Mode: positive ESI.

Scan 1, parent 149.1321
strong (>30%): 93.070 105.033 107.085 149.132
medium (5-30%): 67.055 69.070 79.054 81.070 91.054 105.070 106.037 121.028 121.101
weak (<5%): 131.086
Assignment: Precursor loses C2H4 to 121.101, C3H6 to 107.085, C4H8 to 93.070, C5H8 to 81.070. Main product ions: 121.101 C9H13+, 107.085 C8H11+, 93.070 C7H9+, 91.054 C7H7+, 81.070 C6H9+, 79.054 C6H7+. Ion formula C11H17+; adduct and structure open. Eluted at 5.8 min.

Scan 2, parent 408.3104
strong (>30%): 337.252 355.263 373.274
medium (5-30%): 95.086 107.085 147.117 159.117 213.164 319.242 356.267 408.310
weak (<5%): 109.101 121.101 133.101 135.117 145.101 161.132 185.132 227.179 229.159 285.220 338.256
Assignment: Precursor loses H2O + NH3 to 373.274. Tentatively 7alpha-hydroxy-3-oxo-5beta-cholan-24-oate, CC(CCC(=O)O)C1CCC2C3C(O)CC4CC(=O)CCC4(C)C3CCC12C or a related isomer (C24H38O4, [M+NH4]+). Eluted at 5.8 min.
Possible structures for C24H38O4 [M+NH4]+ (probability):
Apocholic acid, CC(CCC(=O)O)C1CCC2=C3CCC4CC(O)CCC4(C)C3CC(O)C21C: 30%
7alpha-hydroxy-3-oxo-5beta-cholan-24-oate, CC(CCC(=O)O)C1CCC2C3C(O)CC4CC(=O)CCC4(C)C3CCC12C: 12%
something else: 58%

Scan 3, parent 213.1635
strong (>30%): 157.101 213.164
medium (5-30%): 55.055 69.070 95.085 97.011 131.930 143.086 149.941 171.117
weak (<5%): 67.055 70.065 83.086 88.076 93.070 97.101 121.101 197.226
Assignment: Precursor loses C3H6 to 171.117, C4H8 to 157.101. By mass alone: 171.117 C13H15+, 157.101 C12H13+, 143.086 C11H11+, 95.085 C7H11+, 55.055 C4H7+. Eluted at 5.8 min.

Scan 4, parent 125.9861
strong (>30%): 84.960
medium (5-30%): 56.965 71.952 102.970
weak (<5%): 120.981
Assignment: Reads as calcium adduct ion (CaC3H4NO2+). Eluted at 5.8 min.

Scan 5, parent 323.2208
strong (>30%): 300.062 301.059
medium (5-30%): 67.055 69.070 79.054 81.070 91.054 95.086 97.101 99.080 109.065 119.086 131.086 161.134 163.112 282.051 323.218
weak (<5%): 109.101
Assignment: Best ion formula, uncertain: C19H31O4+. This scan alone may not settle the call. Some main peaks are unassigned, so the spectrum may be mixed. Eluted at 5.9 min.

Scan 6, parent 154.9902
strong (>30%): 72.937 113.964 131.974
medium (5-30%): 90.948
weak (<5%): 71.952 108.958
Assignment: Likely inorganic or metal-containing ion. Eluted at 5.9 min.

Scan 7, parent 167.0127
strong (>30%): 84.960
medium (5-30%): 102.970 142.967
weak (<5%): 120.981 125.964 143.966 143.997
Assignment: Likely inorganic or metal-containing ion. Eluted at 5.9 min.

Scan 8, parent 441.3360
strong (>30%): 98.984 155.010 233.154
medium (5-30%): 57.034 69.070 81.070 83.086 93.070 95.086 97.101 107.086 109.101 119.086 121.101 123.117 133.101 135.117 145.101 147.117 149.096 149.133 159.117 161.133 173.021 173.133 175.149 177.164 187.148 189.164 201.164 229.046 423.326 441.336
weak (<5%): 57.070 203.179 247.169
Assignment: Precursor loses H2O to 423.326. Ion formula C29H45O3+; adduct and structure open. This scan alone may not settle the call. Eluted at 5.9 min.
Possible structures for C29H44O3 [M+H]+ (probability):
Akebonic Acid, C=C1CCC2(C(=O)O)CCC3(C)C(=CCC4C5(C)CCC(O)C(C)(C)C5CCC43C)C2C1: 11%
something else: 89%

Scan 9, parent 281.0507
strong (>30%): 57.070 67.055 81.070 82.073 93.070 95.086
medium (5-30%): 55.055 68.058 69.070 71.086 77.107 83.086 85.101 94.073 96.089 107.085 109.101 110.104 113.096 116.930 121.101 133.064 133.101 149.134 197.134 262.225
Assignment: Likely siloxane background ion. This scan alone may not settle the call. Eluted at 5.9 min.

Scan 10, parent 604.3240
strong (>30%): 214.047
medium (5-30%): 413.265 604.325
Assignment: Best ion formula, uncertain: C34H47NNaO7+. Eluted at 5.9 min.
Possible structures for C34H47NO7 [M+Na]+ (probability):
CC(CCC(=O)O)C1CCC2C3C(O)CC4CC(OC(=O)CC5C(=O)Nc6ccccc65)CCC4(C)C3CC(O)C12C (in silico): 23%
something else: 77%

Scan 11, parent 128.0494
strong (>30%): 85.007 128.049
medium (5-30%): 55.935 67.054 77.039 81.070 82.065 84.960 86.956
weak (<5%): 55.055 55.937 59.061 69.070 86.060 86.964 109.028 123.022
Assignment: Best ion formula, uncertain: C9H6N+. Another ion of the same compound would help confirm this. Eluted at 5.9 min.

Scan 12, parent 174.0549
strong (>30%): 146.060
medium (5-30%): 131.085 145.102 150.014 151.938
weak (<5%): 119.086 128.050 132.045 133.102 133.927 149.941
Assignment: Precursor loses CO to 146.060. Likely formula C10H7NO2 ([M+H]+, ion C10H8NO2+). Eluted at 5.9 min.
Possible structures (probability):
(2-oxo-2,3-dihydro-1H-indol-3-yl)acetic acid, O=C(O)CC1C(O)=Nc2ccccc21 as [M+H-H2O]+: 18%
N-Phenylmaleimide, O=C1C=CC(=O)N1c1ccccc1 as [M+H]+: 9%
2-quinolinecarboxylic acid, O=C(O)c1ccc2ccccc2n1 as [M+H]+: 4%
something else: 69%

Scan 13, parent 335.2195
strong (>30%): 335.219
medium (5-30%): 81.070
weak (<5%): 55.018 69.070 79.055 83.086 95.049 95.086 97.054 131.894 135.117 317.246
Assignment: Likely formula C18H32O4 ([M+Na]+, ion C18H32NaO4+). This scan alone may not settle the call. Eluted at 5.9 min.

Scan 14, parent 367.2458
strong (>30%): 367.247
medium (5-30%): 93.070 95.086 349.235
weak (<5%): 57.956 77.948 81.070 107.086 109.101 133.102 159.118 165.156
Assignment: Precursor loses H2O to 349.235. Tentatively bempedoic acid, CC(C)(CCCCCC(O)CCCCCC(C)(C)C(=O)O)C(=O)O or a related isomer (C19H36O5, [M+Na]+). Eluted at 6.0 min.
Possible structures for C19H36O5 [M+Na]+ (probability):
bempedoic acid, CC(C)(CCCCCC(O)CCCCCC(C)(C)C(=O)O)C(=O)O: 69%
10-hydroxynonadecanedioic acid, O=C(O)CCCCCCCCC(O)CCCCCCCCC(=O)O: 5%
something else: 26%

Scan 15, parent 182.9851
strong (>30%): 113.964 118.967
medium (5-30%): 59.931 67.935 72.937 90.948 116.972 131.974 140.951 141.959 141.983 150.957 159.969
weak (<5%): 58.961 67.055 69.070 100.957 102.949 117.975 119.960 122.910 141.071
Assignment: Likely inorganic or metal-containing ion. Eluted at 6.0 min.

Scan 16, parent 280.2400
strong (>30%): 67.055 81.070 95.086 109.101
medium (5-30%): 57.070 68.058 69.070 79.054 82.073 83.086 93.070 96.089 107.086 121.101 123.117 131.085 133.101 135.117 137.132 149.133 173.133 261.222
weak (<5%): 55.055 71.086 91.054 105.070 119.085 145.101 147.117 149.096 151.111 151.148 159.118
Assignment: By mass alone: 123.117 C9H15+, 109.101 C8H13+, 95.086 C7H11+, 81.070 C6H9+, 67.055 C5H7+. Eluted at 6.0 min.

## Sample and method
Species: Mus musculus
MS platform: Q Exactive
This injection: time: post stress; strain: C57BL/6N; latitude and longitude as deposited: 42.06 N, 87.67 W; material: stool; method: C18 reverse phase, positive mode, Q Exactive; sleep: ad libitum; treatment: MV; extract: methanol-water (1:1)
Data set: ONR Primary - Stool
